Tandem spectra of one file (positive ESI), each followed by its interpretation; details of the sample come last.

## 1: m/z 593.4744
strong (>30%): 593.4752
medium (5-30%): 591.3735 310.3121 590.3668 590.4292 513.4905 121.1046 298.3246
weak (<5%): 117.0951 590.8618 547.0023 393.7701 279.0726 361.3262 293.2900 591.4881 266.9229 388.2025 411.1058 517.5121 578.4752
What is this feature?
Best ion formula, uncertain: C36H65O6+. A better scan would help confirm this. Elutes at 10.3 min.

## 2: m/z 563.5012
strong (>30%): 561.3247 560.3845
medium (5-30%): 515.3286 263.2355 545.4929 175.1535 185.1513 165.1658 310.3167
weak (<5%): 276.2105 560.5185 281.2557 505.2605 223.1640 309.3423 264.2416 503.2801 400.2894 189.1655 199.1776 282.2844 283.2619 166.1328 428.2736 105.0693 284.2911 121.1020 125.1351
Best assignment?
The ion is C36H67O4+. A better scan would help confirm this. Much of the strong signal is not assigned to this ion. Elutes at 10.3 min.

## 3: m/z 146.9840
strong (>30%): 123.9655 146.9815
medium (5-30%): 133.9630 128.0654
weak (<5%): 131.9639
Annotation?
Likely inorganic or metal-containing ion. A better scan would help confirm this. Estimated probability 0.52. Elutes at 10.3 min.

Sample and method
Source: Homo sapiens
Instrument: maXis
Study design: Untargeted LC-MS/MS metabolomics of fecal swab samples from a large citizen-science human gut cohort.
Sample: extract: 90% ethanol, resuspended in 50% methanol; clinical group: healthy; material: feces
Dataset: AmericanGut3K dataset
MassIVE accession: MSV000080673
